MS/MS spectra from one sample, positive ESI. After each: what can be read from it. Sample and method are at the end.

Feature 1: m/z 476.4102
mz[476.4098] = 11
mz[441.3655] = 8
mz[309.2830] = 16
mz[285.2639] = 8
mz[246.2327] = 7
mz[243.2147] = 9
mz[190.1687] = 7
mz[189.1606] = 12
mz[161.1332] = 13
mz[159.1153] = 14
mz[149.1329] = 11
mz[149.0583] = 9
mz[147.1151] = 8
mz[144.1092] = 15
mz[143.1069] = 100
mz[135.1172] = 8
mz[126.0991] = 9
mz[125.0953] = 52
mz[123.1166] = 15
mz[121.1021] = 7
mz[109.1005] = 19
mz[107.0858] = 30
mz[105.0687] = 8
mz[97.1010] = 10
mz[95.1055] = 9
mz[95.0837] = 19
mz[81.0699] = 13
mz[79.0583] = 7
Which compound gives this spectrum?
Best ion formula, uncertain: C30H54NO3+. Estimated probability 0.67. Eluted at 8.9 min.
Peak formulas, by exact mass: 476.4098 precursor | 161.1332 C12H17+ | 149.1329 C11H17+ | 143.1069 C8H15O2+ | 135.1172 C10H15+ | 125.0953 C8H13O+ | 123.1166 C9H15+ | 121.1021 C9H13+ | 109.1005 C8H13+ | 107.0858 C8H11+ | 97.1010 C7H13+ | 81.0699 C6H9+
Structure candidates, most likely first: CC(C)(O)C1CCC(C)(C2CCC3(C)C2C(O)CC2C4(C)CCC(N)C(C)(C)C4CCC23C)O1 as [M+H]+: 0.13 | CC(C)(O)C1CCC(C)(C2CCC3(C)C2C(N)CC2C4(C)CCC(O)C(C)(C)C4CCC23C)O1 as [M+H]+: 0.05 | ocotillone, CC(C)(O)C1CCC(C)(C2CCC3(C)C2CCC2C4(C)CCC(=O)C(C)(C)C4CCC23C)O1 as [M+NH4]+: 0.03 | none of these: 0.79

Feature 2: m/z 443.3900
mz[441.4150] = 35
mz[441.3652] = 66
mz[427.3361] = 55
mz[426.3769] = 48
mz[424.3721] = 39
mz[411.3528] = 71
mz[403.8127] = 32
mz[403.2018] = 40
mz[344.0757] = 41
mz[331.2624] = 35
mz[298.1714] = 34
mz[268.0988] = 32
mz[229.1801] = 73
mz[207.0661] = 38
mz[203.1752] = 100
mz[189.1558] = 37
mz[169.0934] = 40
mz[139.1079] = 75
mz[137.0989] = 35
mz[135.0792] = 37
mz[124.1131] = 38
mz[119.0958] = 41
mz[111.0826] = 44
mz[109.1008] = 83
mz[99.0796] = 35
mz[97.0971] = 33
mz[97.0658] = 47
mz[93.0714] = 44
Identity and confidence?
Best ion formula, uncertain: C30H51O2+. Some main peaks are unassigned, so the spectrum may be mixed. Eluted at 8.6 min.

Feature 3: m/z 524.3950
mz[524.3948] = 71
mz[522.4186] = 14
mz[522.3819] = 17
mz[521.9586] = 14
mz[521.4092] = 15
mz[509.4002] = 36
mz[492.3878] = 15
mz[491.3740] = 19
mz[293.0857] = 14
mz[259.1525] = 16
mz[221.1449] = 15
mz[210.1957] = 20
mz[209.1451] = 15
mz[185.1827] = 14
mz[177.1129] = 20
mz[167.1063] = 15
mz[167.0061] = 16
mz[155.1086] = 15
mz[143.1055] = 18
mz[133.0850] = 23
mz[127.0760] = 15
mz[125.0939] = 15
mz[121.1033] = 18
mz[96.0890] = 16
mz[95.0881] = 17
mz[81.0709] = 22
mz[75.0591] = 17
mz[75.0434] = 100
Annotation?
Best ion formula, uncertain: C30H54NO6+. Eluted at 8.3 min.

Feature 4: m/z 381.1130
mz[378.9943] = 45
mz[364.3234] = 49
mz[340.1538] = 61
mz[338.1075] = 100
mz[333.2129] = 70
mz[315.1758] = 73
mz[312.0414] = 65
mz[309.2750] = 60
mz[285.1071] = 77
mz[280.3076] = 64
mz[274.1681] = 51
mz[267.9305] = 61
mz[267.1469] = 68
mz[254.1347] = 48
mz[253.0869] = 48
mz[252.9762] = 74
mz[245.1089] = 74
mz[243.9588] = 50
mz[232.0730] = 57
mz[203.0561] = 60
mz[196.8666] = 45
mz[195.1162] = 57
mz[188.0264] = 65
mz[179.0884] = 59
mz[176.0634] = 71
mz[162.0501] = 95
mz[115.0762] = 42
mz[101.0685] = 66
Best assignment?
Losses from the precursor: HNCO to 338.1075. Small ions: 115.0762 C6H11O2+. Formula: undetermined. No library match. Eluted at 9.9 min.

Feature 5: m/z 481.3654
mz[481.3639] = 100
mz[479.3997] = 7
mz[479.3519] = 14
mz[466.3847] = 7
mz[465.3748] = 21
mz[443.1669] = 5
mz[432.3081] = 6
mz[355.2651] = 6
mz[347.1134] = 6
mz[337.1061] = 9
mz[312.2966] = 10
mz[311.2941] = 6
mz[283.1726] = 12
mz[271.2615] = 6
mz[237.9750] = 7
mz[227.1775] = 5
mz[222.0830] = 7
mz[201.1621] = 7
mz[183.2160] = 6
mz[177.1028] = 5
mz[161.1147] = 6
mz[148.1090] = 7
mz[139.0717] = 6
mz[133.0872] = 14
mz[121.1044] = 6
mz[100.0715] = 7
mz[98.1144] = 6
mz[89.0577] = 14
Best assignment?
Best ion formula, uncertain: C27H49N2O5+. The call may need more than this one scan. Eluted at 8.4 min.

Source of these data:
Sample origin: Homo sapiens
Mass spectrometer: maXis
Preparation in this study: Swabs of body sites and surfboard extracted; C18 reversed-phase LC-MS in positive mode on a maXis QTOF.
Run details: material: skin swab: Ear; method: C18 reversed phase, positive mode, maXis
Data set: Surferbiome Ireland
